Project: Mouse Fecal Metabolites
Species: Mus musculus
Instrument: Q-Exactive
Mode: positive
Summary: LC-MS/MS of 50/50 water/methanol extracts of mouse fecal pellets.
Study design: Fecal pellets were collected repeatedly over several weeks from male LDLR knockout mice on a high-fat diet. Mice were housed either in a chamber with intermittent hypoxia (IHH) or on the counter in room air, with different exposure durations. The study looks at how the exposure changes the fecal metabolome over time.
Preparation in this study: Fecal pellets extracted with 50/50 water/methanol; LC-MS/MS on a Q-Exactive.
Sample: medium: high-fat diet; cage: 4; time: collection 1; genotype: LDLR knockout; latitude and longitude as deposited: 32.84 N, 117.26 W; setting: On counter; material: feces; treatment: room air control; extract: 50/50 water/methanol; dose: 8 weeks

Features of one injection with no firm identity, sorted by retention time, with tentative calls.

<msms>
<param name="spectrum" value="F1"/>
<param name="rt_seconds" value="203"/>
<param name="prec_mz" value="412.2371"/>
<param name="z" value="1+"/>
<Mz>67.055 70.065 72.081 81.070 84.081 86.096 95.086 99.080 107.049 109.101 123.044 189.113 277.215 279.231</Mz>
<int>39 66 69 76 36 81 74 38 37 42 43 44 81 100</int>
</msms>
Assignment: Tentative composition C18H38NO7S+. This scan alone may not settle the call.
Peak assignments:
- 189.113 C9H17O4+
- 123.044 C7H7O2+
- 109.101 C8H13+
- 107.049 C7H7O+
- 99.080 C6H11O+
- 95.086 C7H11+
- 81.070 C6H9+
- 67.055 C5H7+

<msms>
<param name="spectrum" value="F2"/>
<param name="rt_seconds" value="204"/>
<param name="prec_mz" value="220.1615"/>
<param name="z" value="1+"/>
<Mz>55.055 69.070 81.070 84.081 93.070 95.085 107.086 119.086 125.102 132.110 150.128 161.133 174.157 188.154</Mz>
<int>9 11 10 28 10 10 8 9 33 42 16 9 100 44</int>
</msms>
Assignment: Losses from the precursor: CH2O2 to 174.157.

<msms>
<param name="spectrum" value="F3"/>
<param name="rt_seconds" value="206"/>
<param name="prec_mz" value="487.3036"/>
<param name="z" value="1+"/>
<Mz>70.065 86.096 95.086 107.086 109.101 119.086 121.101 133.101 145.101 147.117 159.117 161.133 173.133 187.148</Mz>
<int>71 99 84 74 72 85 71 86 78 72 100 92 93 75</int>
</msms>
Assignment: Small ions: 173.133 C13H17+, 161.133 C12H17+, 159.117 C12H15+, 147.117 C11H15+, 145.101 C11H13+, 133.101 C10H13+, 119.086 C9H11+, 109.101 C8H13+, 107.086 C8H11+, 95.086 C7H11+, 86.096 C5H12N+, 70.065 C4H8N+. Possible markers: 86.096 (leucine or isoleucine immonium), 70.065 (proline immonium).

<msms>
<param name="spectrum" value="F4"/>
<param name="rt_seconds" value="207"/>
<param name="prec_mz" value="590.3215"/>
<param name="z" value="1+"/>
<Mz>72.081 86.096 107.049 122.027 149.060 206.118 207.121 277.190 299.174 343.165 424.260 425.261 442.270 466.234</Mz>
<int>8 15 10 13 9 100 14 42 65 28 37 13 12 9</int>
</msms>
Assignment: Tentative composition C30H50NNaO7P+. This spectrum alone may not be enough to confirm it.
Peak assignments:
- 299.174 C14H29NaO3P+
- 206.118 C12H16NO2+
- 149.060 C9H9O2+
- 107.049 C7H7O+
- 86.096 C5H12N+
- 72.081 C4H10N+

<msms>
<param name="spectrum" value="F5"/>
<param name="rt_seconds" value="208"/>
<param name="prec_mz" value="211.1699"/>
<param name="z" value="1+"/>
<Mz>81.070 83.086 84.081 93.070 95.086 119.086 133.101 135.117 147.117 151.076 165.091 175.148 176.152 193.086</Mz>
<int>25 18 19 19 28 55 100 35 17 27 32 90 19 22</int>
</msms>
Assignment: Losses from the precursor: 2 H2O to 175.148. Small ions: 135.117 C10H15+, 95.086 C7H11+, 93.070 C7H9+, 83.086 C6H11+, 81.070 C6H9+.

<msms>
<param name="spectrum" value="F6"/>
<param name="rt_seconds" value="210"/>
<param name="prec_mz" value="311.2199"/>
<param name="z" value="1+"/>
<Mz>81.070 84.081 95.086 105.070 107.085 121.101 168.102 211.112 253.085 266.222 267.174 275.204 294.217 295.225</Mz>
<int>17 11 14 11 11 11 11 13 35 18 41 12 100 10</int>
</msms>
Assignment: Small ions: 107.085 C8H11+, 105.070 C8H9+, 95.086 C7H11+, 84.081 C5H10N+, 81.070 C6H9+.

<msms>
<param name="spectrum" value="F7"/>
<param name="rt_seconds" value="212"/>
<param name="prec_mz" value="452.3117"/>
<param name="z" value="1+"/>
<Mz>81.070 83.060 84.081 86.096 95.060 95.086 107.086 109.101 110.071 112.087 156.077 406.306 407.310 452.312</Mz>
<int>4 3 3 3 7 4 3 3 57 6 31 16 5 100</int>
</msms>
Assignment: Ion C24H42N3O5+, likely [M+H]+ of C24H41N3O5; structure open. Class: Carboxylic acids and derivatives.
Ranked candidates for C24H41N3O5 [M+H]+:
- 9% O=C(O)CCCCCCCCCCCCCCCCC(=O)NC(Cc1cnc[nH]1)C(=O)O (in silico)
- 5% O=C(CCCCCCCC1OC1CCCCCCCCO)NC(Cc1cnc[nH]1)C(=O)O (in silico)
- 86% not listed
Peak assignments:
- 452.312 C24H42N3O5+ (precursor)
- 406.306 C23H40N3O3+ (loss of CH2O2)
- 156.077 C6H10N3O2+
- 112.087 C5H10N3+
- 110.071 C5H8N3+
- 109.101 C8H13+
- 107.086 C8H11+
- 95.086 C7H11+
- 95.060 C5H7N2+
- 86.096 C5H12N+
- 84.081 C5H10N+
- 83.060 C4H7N2+
- 81.070 C6H9+

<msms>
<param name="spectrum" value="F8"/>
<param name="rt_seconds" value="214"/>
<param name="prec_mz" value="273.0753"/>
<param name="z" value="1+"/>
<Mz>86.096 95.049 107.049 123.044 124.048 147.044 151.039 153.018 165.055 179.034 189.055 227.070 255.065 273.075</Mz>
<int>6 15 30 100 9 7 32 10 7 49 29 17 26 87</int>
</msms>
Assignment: [M+H]+ of C15H12O5; best candidate, uncertain: BIDD:ER0071, O=C1c2c(O)cc(O)cc2OCC1c1ccc(O)cc1. Class: Isoflavonoids.
Ranked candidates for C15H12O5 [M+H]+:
- 51% BIDD:ER0071, O=C1c2c(O)cc(O)cc2OCC1c1ccc(O)cc1
- 18% 6-Hydroxydihydrodaidzein, O=C1c2cc(O)c(O)cc2OCC1c1ccc(O)cc1
- 5% 8-Hydroxydihydrodaidzein, O=C1c2ccc(O)c(O)c2OCC1c1ccc(O)cc1
- 4% 7,8-dihydroxy-3-(4-hydroxyphenyl)-3,4-dihydrochromen-2-one, O=C1Oc2c(ccc(O)c2O)CC1c1ccc(O)cc1
- 22% not listed
Peak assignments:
- 273.075 C15H13O5+ (precursor)
- 255.065 C15H11O4+ (loss of H2O)
- 227.070 C14H11O3+ (loss of CH2O2)
- 189.055 C11H9O3+ (loss of C4H4O2)
- 179.034 C9H7O4+ (loss of C6H6O)
- 165.055 C9H9O3+ (loss of C6H4O2)
- 153.018 C7H5O4+ (loss of C8H8O)
- 151.039 C8H7O3+ (loss of C7H6O2)
- 147.044 C9H7O2+ (loss of C6H6O3)
- 123.044 C7H7O2+ (loss of C8H6O3)
- 107.049 C7H7O+ (loss of C8H6O4)
- 95.049 C6H7O+ (loss of C9H6O4)

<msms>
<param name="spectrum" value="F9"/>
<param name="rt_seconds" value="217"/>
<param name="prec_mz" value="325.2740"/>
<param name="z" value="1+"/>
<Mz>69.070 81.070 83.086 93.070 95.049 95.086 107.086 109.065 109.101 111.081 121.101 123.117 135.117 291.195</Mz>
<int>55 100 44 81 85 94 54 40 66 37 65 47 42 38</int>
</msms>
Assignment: Small ions: 135.117 C10H15+, 123.117 C9H15+, 109.101 C8H13+, 107.086 C8H11+, 95.086 C7H11+, 93.070 C7H9+, 83.086 C6H11+, 81.070 C6H9+, 69.070 C5H9+.

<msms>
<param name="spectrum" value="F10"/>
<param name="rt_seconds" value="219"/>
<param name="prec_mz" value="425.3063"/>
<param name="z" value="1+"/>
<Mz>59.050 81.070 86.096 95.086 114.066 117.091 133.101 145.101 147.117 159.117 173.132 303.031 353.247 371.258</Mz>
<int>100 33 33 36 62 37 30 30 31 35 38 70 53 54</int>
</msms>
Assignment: Tentative composition C24H42NO5+. The selected precursor is its M+1 isotope peak.

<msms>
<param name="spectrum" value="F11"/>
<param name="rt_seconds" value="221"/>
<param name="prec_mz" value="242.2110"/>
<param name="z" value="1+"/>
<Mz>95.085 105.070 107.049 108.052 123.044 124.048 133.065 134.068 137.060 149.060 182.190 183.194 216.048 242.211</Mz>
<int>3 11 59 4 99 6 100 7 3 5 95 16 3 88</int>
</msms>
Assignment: Ion C14H28NO2+, likely [M+H]+ of C14H27NO2; structure open.

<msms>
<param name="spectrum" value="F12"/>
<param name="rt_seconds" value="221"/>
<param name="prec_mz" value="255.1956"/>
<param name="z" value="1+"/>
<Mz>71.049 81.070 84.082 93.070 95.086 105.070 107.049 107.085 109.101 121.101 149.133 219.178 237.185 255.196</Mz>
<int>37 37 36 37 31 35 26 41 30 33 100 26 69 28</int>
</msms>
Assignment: Losses from the precursor: H2O to 237.185. Small ions: 149.133 C11H17+, 109.101 C8H13+, 107.085 C8H11+, 95.086 C7H11+, 93.070 C7H9+, 81.070 C6H9+.

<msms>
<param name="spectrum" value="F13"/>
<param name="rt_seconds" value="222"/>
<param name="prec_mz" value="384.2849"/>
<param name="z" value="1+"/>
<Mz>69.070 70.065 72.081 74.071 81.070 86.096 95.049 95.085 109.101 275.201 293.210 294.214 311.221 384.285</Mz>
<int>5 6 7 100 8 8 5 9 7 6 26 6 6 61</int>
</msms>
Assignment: Tentative composition C20H38N3O4+.
Peak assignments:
- 384.285 C20H38N3O4+ (precursor)
- 311.221 C18H31O4+ (loss of C2H7N3)
- 275.201 C18H27O2+ (loss of C2H11N3O2)
- 109.101 C8H13+
- 95.085 C7H11+
- 95.049 C6H7O+
- 86.096 C5H12N+
- 81.070 C6H9+
- 72.081 C4H10N+
- 70.065 C4H8N+
- 69.070 C5H9+

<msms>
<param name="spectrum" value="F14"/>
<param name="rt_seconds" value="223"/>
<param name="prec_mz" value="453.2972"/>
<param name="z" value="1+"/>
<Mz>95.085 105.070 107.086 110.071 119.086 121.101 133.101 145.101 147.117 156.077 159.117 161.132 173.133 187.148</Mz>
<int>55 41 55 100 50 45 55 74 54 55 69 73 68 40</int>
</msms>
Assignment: Small ions: 173.133 C13H17+, 161.132 C12H17+, 159.117 C12H15+, 147.117 C11H15+, 145.101 C11H13+, 133.101 C10H13+, 119.086 C9H11+, 107.086 C8H11+, 105.070 C8H9+, 95.085 C7H11+.

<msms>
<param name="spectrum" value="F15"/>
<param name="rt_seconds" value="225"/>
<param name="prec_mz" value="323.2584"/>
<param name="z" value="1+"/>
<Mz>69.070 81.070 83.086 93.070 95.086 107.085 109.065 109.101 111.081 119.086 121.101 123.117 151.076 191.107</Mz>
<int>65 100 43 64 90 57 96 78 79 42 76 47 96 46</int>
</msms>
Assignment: Small ions: 123.117 C9H15+, 119.086 C9H11+, 109.101 C8H13+, 107.085 C8H11+, 95.086 C7H11+, 93.070 C7H9+, 83.086 C6H11+, 81.070 C6H9+, 69.070 C5H9+.
